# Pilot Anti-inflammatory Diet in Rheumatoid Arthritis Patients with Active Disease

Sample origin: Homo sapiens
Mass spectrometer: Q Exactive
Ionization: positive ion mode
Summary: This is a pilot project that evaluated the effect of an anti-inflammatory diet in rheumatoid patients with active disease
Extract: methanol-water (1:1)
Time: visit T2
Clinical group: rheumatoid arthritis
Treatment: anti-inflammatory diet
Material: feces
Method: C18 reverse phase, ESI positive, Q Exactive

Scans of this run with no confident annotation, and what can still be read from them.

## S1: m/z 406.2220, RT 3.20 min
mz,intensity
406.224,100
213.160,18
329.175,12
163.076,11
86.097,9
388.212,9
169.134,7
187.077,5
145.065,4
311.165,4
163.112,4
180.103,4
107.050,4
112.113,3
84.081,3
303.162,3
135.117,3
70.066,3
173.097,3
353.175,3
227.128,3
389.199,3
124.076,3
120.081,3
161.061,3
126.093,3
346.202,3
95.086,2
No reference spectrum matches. Candidate ion formulas, none certain: C17H33ClN5O4+, score 0.18. Neutral losses: H2O to 388.212, C2H4O2 to 346.202. Low-mass fragments fit 169.134 C9H17N2O+, 163.112 C11H15O+, 135.117 C10H15+, 124.076 C7H10NO+, 120.081 C8H10N+, 112.113 C7H14N+, 107.050 C7H7O+, 95.086 C7H11+, 86.097 C5H12N+, 84.081 C5H10N+. Possible markers: 120.081 (phenylalanine immonium), 86.097 (leucine or isoleucine immonium), 84.081 (lysine or pipecolate immonium).

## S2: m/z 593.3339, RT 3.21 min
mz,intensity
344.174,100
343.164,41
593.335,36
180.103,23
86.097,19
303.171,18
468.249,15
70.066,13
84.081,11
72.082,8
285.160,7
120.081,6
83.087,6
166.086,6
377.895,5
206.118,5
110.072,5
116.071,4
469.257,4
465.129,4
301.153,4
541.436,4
Likely formula C33H44N4O6 ([M+H]+, ion C33H45N4O6+). Likely class: Tetrapyrroles and derivatives. (p = 0.71).
Candidates for C33H44N4O6 [M+H]+, with the chance of each: CCC1=C(C)C(Cc2[nH]c(C=C3N=C(CC4NC(=O)C(C)C4CC)C(C)=C3CCC(=O)O)c(CCC(=O)O)c2C)NC1=O (in silico) 0.16 | none of these 0.84
Assigned peaks: 70.066 = C4H8N+ | 72.082 = C4H10N+ | 83.087 = C6H11+ | 84.081 = C5H10N+ | 86.097 = C5H12N+ | 110.072 = C5H8N3+ | 116.071 = C5H10NO2+ | 120.081 = C8H10N+ | 180.103 = C10H14NO2+ | 206.118 = C12H16NO2+ | 285.160 = C17H21N2O2+ | 303.171 = C17H23N2O3+ | 344.174 = C19H24N2O4+• | 468.249 = C26H34N3O5+ | 593.335 = C33H45N4O6+ (precursor)

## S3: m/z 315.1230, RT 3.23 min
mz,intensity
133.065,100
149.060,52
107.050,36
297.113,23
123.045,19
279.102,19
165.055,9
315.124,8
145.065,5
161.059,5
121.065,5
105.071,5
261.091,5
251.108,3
Tentatively 6-Hydroxyenterolactone, O=C1OCC(Cc2cccc(O)c2)C1Cc1cc(O)ccc1O or a related isomer (C18H18O5, [M+H]+). Likely class: Furanoid lignans. (p = 0.52).
Candidates for C18H18O5 [M+H]+, with the chance of each: 5-Hydroxyenterolactone, O=C1OCC(Cc2cccc(O)c2)C1Cc1cc(O)cc(O)c1 0.26 | 4'-Hydroxyenterolactone, O=C1OCC(Cc2ccc(O)c(O)c2)C1Cc1cccc(O)c1 0.10 | 4-Hydroxyenterolactone, O=C1OCC(Cc2cccc(O)c2)C1Cc1ccc(O)c(O)c1 0.08 | 6'-Hydroxyenterolactone, O=C1OCC(Cc2cc(O)ccc2O)C1Cc1cccc(O)c1 0.04 | 6-Hydroxyenterolactone, O=C1OCC(Cc2cccc(O)c2)C1Cc1cc(O)ccc1O 0.04 | none of these 0.48
Assigned peaks: 105.071 = C8H9+ | 107.050 = C7H7O+ | 121.065 = C8H9O+ | 123.045 = C7H7O2+ | 133.065 = C9H9O+ | 145.065 = C10H9O+ | 149.060 = C9H9O2+ | 161.059 = C10H9O2+ | 165.055 = C9H9O3+ | 279.102 = C18H15O3+ loss of 2 H2O | 297.113 = C18H17O4+ loss of H2O | 315.124 = C18H19O5+ (precursor)

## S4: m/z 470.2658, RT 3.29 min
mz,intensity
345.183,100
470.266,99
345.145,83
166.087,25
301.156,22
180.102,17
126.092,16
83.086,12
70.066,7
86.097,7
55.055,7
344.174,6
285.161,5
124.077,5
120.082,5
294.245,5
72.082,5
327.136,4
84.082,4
Ion formula probably C26H36N3O5+. May be an in-source fragment. (p = 0.90).
Assigned peaks: 55.055 = C4H7+ | 70.066 = C4H8N+ | 72.082 = C4H10N+ | 83.086 = C6H11+ | 86.097 = C5H12N+ | 120.082 = C8H10N+ | 124.077 = C7H10NO+ | 126.092 = C7H12NO+ | 166.087 = C9H12NO2+ | 180.102 = C10H14NO2+ | 285.161 = C17H21N2O2+ | 301.156 = C17H21N2O3+ | 327.136 = C18H19N2O4+ | 345.145 = C18H21N2O5+ | 345.183 = C19H25N2O4+ | 470.266 = C26H36N3O5+ (precursor)

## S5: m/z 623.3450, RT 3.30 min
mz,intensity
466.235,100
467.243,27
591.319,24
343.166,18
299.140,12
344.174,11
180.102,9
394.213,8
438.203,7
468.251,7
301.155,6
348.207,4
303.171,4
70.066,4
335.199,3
Ion formula probably C34H47N4O7+. (p = 0.66).
Assigned peaks: 180.102 = C10H14NO2+ | 299.140 = C17H19N2O3+ | 301.155 = C17H21N2O3+ | 343.166 = C19H23N2O4+ | 344.174 = C19H24N2O4+• | 348.207 = C22H26N3O+ | 394.213 = C23H28N3O3+ | 438.203 = C24H28N3O5+ | 466.235 = C26H32N3O5+ | 468.251 = C26H34N3O5+ | 591.319 = C33H43N4O6+ loss of CH4O

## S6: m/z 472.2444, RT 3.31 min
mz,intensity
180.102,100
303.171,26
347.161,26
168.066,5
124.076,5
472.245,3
Ion formula probably C25H34N3O6+. A better scan would help confirm this. (p = 0.85).
Assigned peaks: 124.076 = C7H10NO+ | 168.066 = C8H10NO3+ | 180.102 = C10H14NO2+ | 303.171 = C17H23N2O3+ | 347.161 = C18H23N2O5+ | 472.245 = C25H34N3O6+ (precursor)

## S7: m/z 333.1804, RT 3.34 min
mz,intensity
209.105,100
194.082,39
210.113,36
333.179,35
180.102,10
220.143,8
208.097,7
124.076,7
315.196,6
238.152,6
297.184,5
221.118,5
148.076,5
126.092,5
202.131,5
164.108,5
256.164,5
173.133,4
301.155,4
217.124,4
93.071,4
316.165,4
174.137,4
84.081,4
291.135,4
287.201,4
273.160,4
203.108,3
Ion formula probably C18H25N2O4+. (p = 0.52).
Assigned peaks: 84.081 = C5H10N+ | 93.071 = C7H9+ | 124.076 = C7H10NO+ | 126.092 = C7H12NO+ | 148.076 = C9H10NO+ | 164.108 = C10H14NO+ | 173.133 = C13H17+ | 180.102 = C10H14NO2+ | 194.082 = C10H12NO3+ | 208.097 = C11H14NO3+ | 209.105 = C11H15NO3+• | 210.113 = C11H16NO3+ | 217.124 = C14H17O2+ | 221.118 = C13H17O3+ | 301.155 = C17H21N2O3+ loss of CH4O | 333.179 = C18H25N2O4+ (precursor)

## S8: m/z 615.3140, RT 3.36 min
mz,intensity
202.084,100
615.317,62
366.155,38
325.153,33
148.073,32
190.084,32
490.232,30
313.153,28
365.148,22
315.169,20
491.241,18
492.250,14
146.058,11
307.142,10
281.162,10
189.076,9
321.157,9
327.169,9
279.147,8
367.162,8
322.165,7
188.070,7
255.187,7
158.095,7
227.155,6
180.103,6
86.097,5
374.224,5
Tentatively Urobilinogen, CCC1=C(C)C(Cc2[nH]c(Cc3[nH]c(CC4NC(=O)C(C)=C4CC)c(C)c3CCC(=O)O)c(CCC(=O)O)c2C)NC1=O (C33H44N4O6, [M+Na]+). Likely class: Tetrapyrroles and derivatives. (p = 0.64).
Candidates for C33H44N4O6 [M+Na]+, with the chance of each: Urobilinogen, CCC1=C(C)C(Cc2[nH]c(Cc3[nH]c(CC4NC(=O)C(C)=C4CC)c(C)c3CCC(=O)O)c(CCC(=O)O)c2C)NC1=O 0.64 | CCC1=C(C)C(Cc2[nH]c(Cc3[nH]c(CC4NC(=O)C(CC)=C4C)c(C)c3CCC(=O)O)c(CCC(=O)O)c2C)NC1=O 0.04 | none of these 0.32
Assigned peaks: 86.097 = C5H12N+ | 146.058 = C7H9NNaO+ | 148.073 = C7H11NNaO+ | 158.095 = C9H13NNa+ | 180.103 = C10H14NO2+ | 188.070 = C9H11NNaO2+ | 190.084 = C9H13NNaO2+ | 202.084 = C10H13NNaO2+ | 227.155 = C15H19N2+ | 255.187 = C17H23N2+ | 279.147 = C16H20N2NaO+ | 281.162 = C13H21N4O3+ | 307.142 = C17H20N2NaO2+ | 313.153 = C16H22N2NaO3+ | 315.169 = C16H24N2NaO3+ | 322.165 = C17H24NO5+ | 367.162 = C16H23N4O6+ | 374.224 = C24H28N3O+ | 490.232 = C26H33N3NaO5+ | 491.241 = C28H36NaO6+ | 615.317 = C33H44N4NaO6+ (precursor)

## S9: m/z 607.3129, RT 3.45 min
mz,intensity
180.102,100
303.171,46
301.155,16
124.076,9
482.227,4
Likely formula C33H42N4O7 ([M+H]+, ion C33H43N4O7+). Likely class: Tetrapyrroles and derivatives. (p = 0.88).
Assigned peaks: 124.076 = C7H10NO+ | 180.102 = C10H14NO2+ | 301.155 = C17H21N2O3+ | 303.171 = C17H23N2O3+

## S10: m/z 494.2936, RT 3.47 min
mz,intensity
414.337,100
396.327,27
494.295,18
Ion formula probably C27H44NO5S+. (p = 0.74).
Assigned peaks: 396.327 = C27H42NO+ loss of H2O4S | 414.337 = C27H44NO2+ loss of SO3 | 494.295 = C27H44NO5S+ (precursor)

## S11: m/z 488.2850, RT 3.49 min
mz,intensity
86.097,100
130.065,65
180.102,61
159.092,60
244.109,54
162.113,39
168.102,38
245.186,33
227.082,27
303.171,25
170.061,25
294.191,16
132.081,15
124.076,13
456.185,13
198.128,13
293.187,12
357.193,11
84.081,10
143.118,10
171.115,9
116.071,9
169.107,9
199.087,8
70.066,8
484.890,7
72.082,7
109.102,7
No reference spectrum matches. No confident formula. Low-mass fragments fit 162.113 C7H16NO3+, 159.092 C10H11N2+, 143.118 C7H15N2O+, 132.081 C9H10N+, 130.065 C9H8N+, 124.076 C7H10NO+, 116.071 C5H10NO2+, 109.102 C8H13+, 86.097 C5H12N+, 84.081 C5H10N+, 70.066 C4H8N+. Possible markers: 159.092 (tryptophan immonium), 130.065 (indole methylene), 86.097 (leucine or isoleucine immonium).

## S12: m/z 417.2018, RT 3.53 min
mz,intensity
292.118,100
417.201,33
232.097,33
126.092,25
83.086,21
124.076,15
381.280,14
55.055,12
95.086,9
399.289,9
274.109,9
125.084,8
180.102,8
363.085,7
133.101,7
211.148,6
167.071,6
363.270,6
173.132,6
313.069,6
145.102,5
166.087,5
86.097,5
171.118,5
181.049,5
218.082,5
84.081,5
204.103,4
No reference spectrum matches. No confident formula. Low-mass fragments fit 171.118 C13H15+, 166.087 C9H12NO2+, 145.102 C11H13+, 133.101 C10H13+, 126.092 C7H12NO+, 124.076 C7H10NO+, 95.086 C7H11+, 86.097 C5H12N+, 83.086 C6H11+, 55.055 C4H7+.

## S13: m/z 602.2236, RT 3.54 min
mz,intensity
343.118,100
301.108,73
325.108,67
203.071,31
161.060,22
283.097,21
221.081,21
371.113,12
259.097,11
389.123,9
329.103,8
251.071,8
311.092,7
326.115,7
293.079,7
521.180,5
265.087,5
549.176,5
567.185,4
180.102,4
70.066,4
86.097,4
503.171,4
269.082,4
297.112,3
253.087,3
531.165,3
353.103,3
Likely formula C30H32O12 ([M+NH4]+, ion C30H36NO12+). (p = 0.85).
Assigned peaks: 161.060 = C10H9O2+ | 203.071 = C12H11O3+ | 221.081 = C12H13O4+ | 251.071 = C16H11O3+ | 259.097 = C15H15O4+ | 265.087 = C17H13O3+ | 283.097 = C17H15O4+ | 301.108 = C17H17O5+ | 311.092 = C18H15O5+ | 325.108 = C19H17O5+ | 329.103 = C18H17O6+ | 343.118 = C19H19O6+ | 371.113 = C20H19O7+ | 521.180 = C29H29O9+ loss of CH7NO3 | 549.176 = C30H29O10+ loss of 2 H2O + NH3

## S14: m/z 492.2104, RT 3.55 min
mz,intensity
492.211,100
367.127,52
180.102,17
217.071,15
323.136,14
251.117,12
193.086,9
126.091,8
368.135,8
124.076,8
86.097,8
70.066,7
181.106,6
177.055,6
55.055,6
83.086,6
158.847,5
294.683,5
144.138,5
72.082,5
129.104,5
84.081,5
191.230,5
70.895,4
Tentatively COc1cc2c(cc1C(=O)O)nc(Nc1ccc(OC(F)(F)F)cc1)n2C1CC(C)CC(C)(C)C1 (C25H28F3N3O4, [M+H]+). A better scan would help confirm this. (p = 0.53).
Candidates for C25H28F3N3O4 [M+H]+, with the chance of each: COc1cc2c(cc1C(=O)O)nc(Nc1ccc(OC(F)(F)F)cc1)n2C1CC(C)CC(C)(C)C1 0.53 | none of these 0.47
Assigned peaks: 55.055 = C4H7+ | 70.066 = C4H8N+ | 72.082 = C4H10N+ | 83.086 = C6H11+ | 84.081 = C5H10N+ | 86.097 = C5H12N+ | 126.091 = C7H12NO+ | 129.104 = C6H13N2O+ | 144.138 = C8H18NO+ | 177.055 = C10H9O3+ | 180.102 = C10H14NO2+ | 193.086 = C11H13O3+ | 251.117 = C13H17NO4+• | 323.136 = C20H17F2N2+ | 367.127 = C18H18F3N2O3+ | 492.211 = C25H29F3N3O4+ (precursor)

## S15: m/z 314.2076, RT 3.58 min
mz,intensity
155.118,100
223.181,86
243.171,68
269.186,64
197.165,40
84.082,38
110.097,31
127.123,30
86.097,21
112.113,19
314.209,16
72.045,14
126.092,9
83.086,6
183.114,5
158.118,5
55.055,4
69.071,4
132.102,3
Likely formula C15H27N3O4 ([M+H]+, ion C15H28N3O4+). Likely class: Carboxylic acids and derivatives. (p = 0.82).
Assigned peaks: 72.045 = C3H6NO+ | 83.086 = C6H11+ | 84.082 = C5H10N+ | 86.097 = C5H12N+ | 110.097 = C7H12N+ | 112.113 = C7H14N+ | 126.092 = C7H12NO+ | 127.123 = C7H15N2+ | 155.118 = C8H15N2O+ | 158.118 = C8H16NO2+ | 183.114 = C9H15N2O2+ | 197.165 = C11H21N2O+ | 223.181 = C13H23N2O+ loss of C2H5NO3 | 243.171 = C12H23N2O3+ loss of C3H5NO | 269.186 = C14H25N2O3+ loss of CH3NO | 314.209 = C15H28N3O4+ (precursor)

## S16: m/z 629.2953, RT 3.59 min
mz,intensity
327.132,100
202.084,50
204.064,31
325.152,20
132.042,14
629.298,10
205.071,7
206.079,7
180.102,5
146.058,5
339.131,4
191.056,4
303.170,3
Likely formula C33H42N4O7 ([M+Na]+, ion C33H42N4NaO7+). Likely class: Tetrapyrroles and derivatives. (p = 0.71).
Assigned peaks: 132.042 = C6H7NNaO+ | 146.058 = C7H9NNaO+ | 180.102 = C10H14NO2+ | 202.084 = C10H13NNaO2+ | 204.064 = C9H11NNaO3+ | 206.079 = C9H13NNaO3+ | 339.131 = C14H19N4O6+ | 629.298 = C33H42N4NaO7+ (precursor)

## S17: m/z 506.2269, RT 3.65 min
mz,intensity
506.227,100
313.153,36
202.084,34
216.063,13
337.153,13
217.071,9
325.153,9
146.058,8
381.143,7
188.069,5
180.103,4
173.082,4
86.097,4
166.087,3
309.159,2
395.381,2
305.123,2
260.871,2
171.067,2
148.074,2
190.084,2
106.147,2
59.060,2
Likely formula C26H33N3O6 ([M+Na]+, ion C26H33N3NaO6+). (p = 0.85).
Assigned peaks: 59.060 = C2H7N2+ | 86.097 = C5H12N+ | 146.058 = C7H9NNaO+ | 148.074 = C7H11NNaO+ | 166.087 = C9H12NO2+ | 173.082 = C8H13O4+ | 180.103 = C10H14NO2+ | 188.069 = C9H11NNaO2+ | 190.084 = C9H13NNaO2+ | 202.084 = C10H13NNaO2+ | 216.063 = C10H11NNaO3+ | 217.071 = C9H13O6+ | 309.159 = C17H22N2NaO2+ | 313.153 = C16H22N2NaO3+ | 325.153 = C17H22N2NaO3+ | 337.153 = C18H22N2NaO3+ | 381.143 = C19H22N2NaO5+ | 506.227 = C26H33N3NaO6+ (precursor)

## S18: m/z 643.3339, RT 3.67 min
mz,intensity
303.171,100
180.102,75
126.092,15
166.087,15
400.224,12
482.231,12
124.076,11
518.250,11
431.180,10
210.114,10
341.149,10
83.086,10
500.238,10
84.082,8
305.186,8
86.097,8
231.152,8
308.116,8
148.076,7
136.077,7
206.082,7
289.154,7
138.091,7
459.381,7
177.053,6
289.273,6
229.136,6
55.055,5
Likely formula C33H46N4O9 ([M+H]+, ion C33H47N4O9+). (p = 0.77).
Assigned peaks: 55.055 = C4H7+ | 83.086 = C6H11+ | 84.082 = C5H10N+ | 86.097 = C5H12N+ | 124.076 = C7H10NO+ | 126.092 = C7H12NO+ | 136.077 = C8H10NO+ | 138.091 = C8H12NO+ | 148.076 = C9H10NO+ | 166.087 = C9H12NO2+ | 180.102 = C10H14NO2+ | 206.082 = C11H12NO3+ | 210.114 = C11H16NO3+ | 303.171 = C17H23N2O3+ | 305.186 = C17H25N2O3+ | 341.149 = C16H23NO7+• | 400.224 = C22H30N3O4+ | 431.180 = C17H27N4O9+ | 518.250 = C26H36N3O8+

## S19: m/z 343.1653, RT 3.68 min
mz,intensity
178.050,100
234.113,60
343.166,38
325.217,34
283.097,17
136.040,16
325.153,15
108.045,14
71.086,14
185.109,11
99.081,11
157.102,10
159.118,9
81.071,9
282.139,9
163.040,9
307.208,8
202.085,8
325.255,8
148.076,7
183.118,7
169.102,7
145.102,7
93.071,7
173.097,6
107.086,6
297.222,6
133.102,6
Ion formula probably C19H23N2O4+. (p = 0.60).
Candidates for C19H22N2O4 [M+H]+, with the chance of each: 2-butyl-N,N'-bis(4-hydroxyphenyl)propanediamide, CCCCC(C(=O)Nc1ccc(O)cc1)C(=O)Nc1ccc(O)cc1 0.25 | N,N'-bis(4-hydroxyphenyl)heptanediamide, O=C(CCCCCC(=O)Nc1ccc(O)cc1)Nc1ccc(O)cc1 0.13 | none of these 0.62
Assigned peaks: 71.086 = C5H11+ | 81.071 = C6H9+ | 93.071 = C7H9+ | 99.081 = C6H11O+ | 107.086 = C8H11+ | 108.045 = C6H6NO+ | 133.102 = C10H13+ | 136.040 = C7H6NO2+ | 145.102 = C11H13+ | 148.076 = C9H10NO+ | 157.102 = C12H13+ | 159.118 = C12H15+ | 163.040 = C9H7O3+ | 169.102 = C13H13+ | 173.097 = C12H13O+ | 178.050 = C9H8NO3+ | 183.118 = C14H15+ | 185.109 = C12H13N2+ | 234.113 = C13H16NO3+ | 283.097 = C17H15O4+ loss of C2H8N2 | 343.166 = C19H23N2O4+ (precursor)
